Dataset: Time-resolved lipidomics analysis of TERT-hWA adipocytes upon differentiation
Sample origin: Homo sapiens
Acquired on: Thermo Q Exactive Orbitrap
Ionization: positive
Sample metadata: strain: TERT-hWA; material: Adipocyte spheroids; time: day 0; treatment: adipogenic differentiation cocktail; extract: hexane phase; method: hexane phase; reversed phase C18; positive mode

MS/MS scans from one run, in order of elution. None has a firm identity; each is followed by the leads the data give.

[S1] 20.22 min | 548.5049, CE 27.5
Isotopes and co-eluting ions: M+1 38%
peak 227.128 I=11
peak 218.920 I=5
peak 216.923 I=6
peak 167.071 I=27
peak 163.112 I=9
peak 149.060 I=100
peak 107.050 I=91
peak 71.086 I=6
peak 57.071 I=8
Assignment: [M+NH4]+ of C35H62O3; probably Irganox 1076, CCCCCCCCCCCCCCCCCCOC(=O)CCc1cc(C(C)(C)C)c(O)c(C(C)(C)C)c1 or a near isomer.
Candidates for C35H62O3 [M+NH4]+, with the chance of each: Irganox 1076, CCCCCCCCCCCCCCCCCCOC(=O)CCc1cc(C(C)(C)C)c(O)c(C(C)(C)C)c1: 0.83; none of these: 0.17
Peak assignments: 167.071 C9H11O3+; 163.112 C11H15O+; 149.060 C9H9O2+; 107.050 C7H7O+; 71.086 C5H11+; 57.071 C4H9+

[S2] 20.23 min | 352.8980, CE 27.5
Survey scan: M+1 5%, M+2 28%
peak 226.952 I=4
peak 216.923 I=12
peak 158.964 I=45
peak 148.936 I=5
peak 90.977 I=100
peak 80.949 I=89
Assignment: Likely inorganic or metal-containing ion.

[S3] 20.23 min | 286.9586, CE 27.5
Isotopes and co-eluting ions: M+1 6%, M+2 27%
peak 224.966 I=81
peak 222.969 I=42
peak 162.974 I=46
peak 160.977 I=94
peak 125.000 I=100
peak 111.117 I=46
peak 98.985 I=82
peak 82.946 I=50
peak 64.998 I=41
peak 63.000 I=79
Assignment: Composition C6H13Cl3O4P+; not identified further. What was isolated is the M+2 isotope of that ion.

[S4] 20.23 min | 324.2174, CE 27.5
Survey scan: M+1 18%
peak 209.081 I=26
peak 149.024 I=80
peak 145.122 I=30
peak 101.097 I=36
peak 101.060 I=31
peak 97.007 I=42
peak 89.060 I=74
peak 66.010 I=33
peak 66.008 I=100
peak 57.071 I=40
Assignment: Best ion formula, uncertain: C18H30NO4+.
Peak assignments: 209.081 C11H13O4+ loss of C7H17N; 149.024 C8H5O3+ loss of C10H25NO; 145.122 C8H17O2+ loss of C10H13NO2; 101.097 C6H13O+; 101.060 C5H9O2+; 66.010 C4H2O+•; 57.071 C4H9+

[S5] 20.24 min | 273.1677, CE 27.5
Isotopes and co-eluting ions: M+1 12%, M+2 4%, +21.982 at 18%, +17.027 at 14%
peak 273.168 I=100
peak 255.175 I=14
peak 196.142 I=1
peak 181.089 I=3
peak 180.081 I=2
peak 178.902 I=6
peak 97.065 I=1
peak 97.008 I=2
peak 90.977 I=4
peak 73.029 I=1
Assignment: Composition C12H26NaO5+; not identified further. Another ion of the same compound would help confirm this.

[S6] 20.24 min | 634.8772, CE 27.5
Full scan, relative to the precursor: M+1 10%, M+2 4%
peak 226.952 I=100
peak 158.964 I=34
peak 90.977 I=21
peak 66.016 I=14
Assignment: Likely inorganic or metal-containing ion.

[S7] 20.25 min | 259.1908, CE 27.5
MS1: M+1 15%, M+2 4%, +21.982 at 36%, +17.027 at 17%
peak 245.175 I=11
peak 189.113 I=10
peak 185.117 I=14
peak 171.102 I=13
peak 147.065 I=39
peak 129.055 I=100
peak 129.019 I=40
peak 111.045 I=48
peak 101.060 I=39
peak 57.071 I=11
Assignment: Likely formula C14H26O4 ([M+H]+, ion C14H27O4+). Likely class: Fatty Acyls.
Candidates for C14H26O4 [M+H]+, with the chance of each: Diisobutyl adipate, CC(C)COC(=O)CCCCC(=O)OCC(C)C: 0.30; dibutyladipate, CCCCOC(=O)CCCCC(=O)OCCCC: 0.21; none of these: 0.49
Peak assignments: 245.175 C13H25O4+ loss of CH2; 189.113 C9H17O4+ loss of C5H10; 185.117 C10H17O3+ loss of C4H10O; 171.102 C9H15O3+ loss of C5H12O; 147.065 C6H11O4+ loss of C8H16; 129.055 C6H9O3+ loss of C8H18O; 111.045 C6H7O2+ loss of C8H20O2; 101.060 C5H9O2+ loss of C9H18O2; 57.071 C4H9+

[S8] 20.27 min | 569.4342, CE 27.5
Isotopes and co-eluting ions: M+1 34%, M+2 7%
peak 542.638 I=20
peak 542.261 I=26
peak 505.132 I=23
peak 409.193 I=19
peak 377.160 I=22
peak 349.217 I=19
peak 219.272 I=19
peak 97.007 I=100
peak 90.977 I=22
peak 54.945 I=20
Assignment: Composition C35H62KO3+; not identified further. Another ion of the same compound would help confirm this. Much of the strong signal is not assigned to this ion.
